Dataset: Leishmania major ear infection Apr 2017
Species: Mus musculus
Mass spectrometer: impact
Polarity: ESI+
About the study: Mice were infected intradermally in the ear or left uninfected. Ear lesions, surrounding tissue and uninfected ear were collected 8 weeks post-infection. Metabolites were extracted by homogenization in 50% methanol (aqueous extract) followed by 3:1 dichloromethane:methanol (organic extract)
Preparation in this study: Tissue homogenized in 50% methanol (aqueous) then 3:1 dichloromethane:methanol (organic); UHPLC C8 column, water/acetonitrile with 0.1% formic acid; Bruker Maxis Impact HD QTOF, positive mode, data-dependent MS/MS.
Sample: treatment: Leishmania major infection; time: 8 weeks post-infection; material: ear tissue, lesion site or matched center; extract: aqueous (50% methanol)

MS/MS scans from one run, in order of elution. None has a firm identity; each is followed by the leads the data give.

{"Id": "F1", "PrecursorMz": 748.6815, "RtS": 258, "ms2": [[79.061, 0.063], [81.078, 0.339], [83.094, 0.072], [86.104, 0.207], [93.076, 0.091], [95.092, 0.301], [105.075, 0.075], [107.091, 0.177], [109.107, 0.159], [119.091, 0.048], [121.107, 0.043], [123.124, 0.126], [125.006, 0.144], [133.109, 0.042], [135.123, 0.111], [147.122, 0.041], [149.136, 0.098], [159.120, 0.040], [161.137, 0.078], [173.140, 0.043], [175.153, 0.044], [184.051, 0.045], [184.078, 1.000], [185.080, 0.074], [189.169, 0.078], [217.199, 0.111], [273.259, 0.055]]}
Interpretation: Best ion formula, uncertain: C47H90NO5+.

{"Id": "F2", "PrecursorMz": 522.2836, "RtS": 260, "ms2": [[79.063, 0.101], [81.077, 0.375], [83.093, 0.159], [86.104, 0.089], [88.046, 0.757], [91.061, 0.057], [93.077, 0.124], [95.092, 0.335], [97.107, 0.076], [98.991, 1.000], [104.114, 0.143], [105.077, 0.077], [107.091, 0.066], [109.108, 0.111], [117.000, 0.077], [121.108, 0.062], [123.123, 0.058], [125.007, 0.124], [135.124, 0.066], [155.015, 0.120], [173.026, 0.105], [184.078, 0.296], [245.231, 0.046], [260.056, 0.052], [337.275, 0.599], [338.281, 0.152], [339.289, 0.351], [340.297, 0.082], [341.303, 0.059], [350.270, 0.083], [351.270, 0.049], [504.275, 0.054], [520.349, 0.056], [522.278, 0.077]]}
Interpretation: Best ion formula, uncertain: C24H45NO9P+. Some main peaks are unassigned, so the spectrum may be mixed.

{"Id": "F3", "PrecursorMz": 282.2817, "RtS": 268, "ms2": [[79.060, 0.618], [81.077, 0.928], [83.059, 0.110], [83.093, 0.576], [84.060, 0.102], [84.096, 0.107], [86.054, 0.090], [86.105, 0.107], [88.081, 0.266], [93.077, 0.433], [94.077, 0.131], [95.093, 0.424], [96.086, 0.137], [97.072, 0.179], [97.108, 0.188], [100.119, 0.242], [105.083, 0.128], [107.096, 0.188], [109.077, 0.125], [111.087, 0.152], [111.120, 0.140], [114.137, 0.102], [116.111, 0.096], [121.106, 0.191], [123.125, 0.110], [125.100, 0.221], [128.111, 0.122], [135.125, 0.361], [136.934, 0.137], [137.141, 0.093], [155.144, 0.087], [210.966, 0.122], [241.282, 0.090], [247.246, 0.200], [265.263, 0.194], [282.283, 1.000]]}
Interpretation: Best ion formula, uncertain: C18H36NO+. A better scan would help confirm this. Some main peaks are unassigned, so the spectrum may be mixed.

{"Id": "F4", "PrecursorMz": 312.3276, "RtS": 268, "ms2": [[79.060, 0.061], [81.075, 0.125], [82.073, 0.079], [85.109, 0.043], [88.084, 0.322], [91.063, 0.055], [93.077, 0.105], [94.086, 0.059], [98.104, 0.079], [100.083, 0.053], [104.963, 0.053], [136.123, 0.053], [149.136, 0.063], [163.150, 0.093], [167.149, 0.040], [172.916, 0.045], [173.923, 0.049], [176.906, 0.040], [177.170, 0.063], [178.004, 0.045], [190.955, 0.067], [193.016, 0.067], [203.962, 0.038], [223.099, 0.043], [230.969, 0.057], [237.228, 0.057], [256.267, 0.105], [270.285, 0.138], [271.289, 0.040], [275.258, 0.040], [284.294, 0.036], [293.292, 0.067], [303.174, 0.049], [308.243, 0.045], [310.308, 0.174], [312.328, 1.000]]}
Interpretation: Neutral losses: C4H8 to 256.267. Formula: undetermined. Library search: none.

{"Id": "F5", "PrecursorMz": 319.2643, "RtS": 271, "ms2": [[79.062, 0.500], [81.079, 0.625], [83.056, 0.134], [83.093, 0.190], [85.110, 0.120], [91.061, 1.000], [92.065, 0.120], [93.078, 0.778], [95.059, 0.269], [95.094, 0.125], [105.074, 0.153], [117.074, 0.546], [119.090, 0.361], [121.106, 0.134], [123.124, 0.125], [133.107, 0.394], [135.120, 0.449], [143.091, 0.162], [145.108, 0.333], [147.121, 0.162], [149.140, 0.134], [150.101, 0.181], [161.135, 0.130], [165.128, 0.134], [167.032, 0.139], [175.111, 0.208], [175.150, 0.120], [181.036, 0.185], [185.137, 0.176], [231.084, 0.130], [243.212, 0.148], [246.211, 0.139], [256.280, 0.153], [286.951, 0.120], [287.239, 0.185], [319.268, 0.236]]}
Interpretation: Neutral losses: CH4O to 287.239. Formula: undetermined. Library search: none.

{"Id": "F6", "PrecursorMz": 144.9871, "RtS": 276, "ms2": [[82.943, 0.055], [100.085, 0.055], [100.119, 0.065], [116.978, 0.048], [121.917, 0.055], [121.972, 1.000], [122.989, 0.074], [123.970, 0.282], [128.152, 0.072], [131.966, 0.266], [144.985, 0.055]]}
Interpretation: Reads as inorganic or metal-containing ion.

{"Id": "F7", "PrecursorMz": 701.5597, "RtS": 277, "ms2": [[86.104, 0.285], [104.113, 0.047], [125.005, 0.214], [184.078, 1.000, "C12H10NO+"], [185.082, 0.076]]}
Interpretation: Probably SM 34:2;O2, C39H77N2O6P, as [M+H]+. A better scan would help confirm this.

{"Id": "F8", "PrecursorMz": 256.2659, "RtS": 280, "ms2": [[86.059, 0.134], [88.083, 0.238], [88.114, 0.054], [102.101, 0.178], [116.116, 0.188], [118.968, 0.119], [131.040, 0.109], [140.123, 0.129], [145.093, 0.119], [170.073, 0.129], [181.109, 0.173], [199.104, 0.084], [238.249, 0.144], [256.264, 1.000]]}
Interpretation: Fragments with one fitting formula: 88.114 C5H14N+. Formula: undetermined. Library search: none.

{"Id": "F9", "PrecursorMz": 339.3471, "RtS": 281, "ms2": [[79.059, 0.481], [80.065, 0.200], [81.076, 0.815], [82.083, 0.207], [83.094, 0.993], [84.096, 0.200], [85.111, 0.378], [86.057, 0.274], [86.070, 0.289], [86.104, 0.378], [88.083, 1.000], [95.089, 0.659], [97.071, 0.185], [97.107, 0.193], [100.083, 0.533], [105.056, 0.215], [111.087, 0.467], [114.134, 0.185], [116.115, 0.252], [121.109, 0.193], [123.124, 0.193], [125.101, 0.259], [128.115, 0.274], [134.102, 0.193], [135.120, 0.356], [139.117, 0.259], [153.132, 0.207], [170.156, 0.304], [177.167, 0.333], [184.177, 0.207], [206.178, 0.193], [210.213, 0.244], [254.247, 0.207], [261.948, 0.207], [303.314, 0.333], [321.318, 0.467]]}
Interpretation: Fragments with one fitting formula: 105.056 C4H9O3+, 86.070 C3H8N3+. Formula: undetermined. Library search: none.

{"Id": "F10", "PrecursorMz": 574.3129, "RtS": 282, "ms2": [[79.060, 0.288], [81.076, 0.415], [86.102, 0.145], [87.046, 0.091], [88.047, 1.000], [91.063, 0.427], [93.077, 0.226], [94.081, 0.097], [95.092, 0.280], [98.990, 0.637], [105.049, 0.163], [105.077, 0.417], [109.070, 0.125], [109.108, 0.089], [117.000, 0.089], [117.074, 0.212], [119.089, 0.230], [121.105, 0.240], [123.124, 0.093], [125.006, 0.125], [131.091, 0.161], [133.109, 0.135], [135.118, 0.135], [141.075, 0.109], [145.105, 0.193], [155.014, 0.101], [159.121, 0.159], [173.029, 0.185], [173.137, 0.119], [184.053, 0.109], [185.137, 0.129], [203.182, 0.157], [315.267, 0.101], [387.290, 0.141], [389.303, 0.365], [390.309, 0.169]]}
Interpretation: Fragments with one fitting formula: 135.118 C10H15+, 87.046 C4H7O2+. Formula: undetermined. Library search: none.

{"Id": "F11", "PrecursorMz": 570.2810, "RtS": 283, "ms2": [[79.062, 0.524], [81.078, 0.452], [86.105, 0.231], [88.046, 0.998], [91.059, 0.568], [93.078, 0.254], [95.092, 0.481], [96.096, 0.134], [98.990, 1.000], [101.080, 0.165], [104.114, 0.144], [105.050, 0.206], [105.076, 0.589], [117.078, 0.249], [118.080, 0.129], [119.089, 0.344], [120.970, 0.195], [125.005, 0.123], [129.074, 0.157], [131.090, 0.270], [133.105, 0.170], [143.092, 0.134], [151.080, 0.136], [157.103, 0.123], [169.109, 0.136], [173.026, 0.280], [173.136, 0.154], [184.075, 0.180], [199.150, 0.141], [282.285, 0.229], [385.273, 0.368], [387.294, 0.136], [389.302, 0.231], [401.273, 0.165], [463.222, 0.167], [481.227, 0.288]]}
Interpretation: Best ion formula, uncertain: C28H45NO9P+.

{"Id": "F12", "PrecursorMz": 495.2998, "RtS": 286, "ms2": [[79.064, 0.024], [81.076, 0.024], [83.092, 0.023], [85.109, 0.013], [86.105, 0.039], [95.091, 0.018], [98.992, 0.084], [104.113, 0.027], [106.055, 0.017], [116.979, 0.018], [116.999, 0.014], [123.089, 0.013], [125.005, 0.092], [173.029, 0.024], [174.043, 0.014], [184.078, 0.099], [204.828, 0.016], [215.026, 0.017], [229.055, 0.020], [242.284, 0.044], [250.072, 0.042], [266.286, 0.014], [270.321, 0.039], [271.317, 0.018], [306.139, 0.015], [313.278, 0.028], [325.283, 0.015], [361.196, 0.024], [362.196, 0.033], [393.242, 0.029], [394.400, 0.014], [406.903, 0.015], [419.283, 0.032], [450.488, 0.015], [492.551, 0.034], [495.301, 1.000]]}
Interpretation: Ion formula C29H45NaO3P+; adduct and structure open. This ion alone may not settle the call.

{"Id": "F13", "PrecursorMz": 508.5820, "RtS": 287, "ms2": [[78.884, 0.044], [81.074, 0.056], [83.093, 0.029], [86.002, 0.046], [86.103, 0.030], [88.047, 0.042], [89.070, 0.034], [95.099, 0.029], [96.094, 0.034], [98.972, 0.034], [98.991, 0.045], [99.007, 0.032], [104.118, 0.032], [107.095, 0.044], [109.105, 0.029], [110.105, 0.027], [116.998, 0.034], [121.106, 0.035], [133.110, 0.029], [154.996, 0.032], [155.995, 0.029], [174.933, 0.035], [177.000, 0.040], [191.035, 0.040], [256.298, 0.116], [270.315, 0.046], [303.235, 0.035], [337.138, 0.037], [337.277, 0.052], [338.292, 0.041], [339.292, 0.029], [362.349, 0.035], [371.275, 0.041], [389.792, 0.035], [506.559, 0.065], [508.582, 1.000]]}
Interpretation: Best ion formula, uncertain: C35H74N+.

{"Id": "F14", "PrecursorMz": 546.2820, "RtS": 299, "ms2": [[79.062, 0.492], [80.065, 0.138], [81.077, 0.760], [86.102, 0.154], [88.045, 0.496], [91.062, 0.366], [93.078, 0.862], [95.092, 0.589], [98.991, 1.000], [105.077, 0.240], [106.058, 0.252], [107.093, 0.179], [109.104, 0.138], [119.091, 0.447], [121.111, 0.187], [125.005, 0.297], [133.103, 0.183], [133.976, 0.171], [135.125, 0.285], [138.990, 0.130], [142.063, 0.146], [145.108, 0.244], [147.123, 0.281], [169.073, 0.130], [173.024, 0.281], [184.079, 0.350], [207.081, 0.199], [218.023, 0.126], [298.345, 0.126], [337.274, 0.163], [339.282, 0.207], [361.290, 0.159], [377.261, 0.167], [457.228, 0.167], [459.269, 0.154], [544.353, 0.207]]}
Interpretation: Best ion formula, uncertain: C26H45NO9P+. A better scan would help confirm this.

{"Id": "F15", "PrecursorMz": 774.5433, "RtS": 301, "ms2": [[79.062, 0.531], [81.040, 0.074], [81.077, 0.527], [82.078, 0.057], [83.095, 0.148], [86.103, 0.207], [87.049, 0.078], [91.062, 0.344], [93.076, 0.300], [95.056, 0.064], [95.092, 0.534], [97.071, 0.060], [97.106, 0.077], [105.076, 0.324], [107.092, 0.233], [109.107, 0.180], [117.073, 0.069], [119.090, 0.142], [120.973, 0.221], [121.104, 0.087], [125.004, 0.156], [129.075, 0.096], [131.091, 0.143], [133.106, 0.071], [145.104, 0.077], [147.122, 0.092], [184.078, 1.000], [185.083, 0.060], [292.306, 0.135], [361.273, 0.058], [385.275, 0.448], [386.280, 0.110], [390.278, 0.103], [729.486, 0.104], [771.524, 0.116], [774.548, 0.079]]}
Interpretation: Ion formula C45H77NO7P+; adduct and structure open.

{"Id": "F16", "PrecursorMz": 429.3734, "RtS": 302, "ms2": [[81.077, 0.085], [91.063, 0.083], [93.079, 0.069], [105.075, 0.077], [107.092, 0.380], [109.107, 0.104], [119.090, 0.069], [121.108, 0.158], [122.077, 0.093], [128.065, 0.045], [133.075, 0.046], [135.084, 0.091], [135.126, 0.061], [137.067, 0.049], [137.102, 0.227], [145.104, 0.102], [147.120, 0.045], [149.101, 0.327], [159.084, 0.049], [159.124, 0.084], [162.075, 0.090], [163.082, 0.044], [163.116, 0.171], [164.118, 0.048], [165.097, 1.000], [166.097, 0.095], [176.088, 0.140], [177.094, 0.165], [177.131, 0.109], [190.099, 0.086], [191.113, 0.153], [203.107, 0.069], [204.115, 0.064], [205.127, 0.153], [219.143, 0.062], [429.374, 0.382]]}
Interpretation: Ion formula C29H49O2+; adduct and structure open. Some main peaks are unassigned, so the spectrum may be mixed.
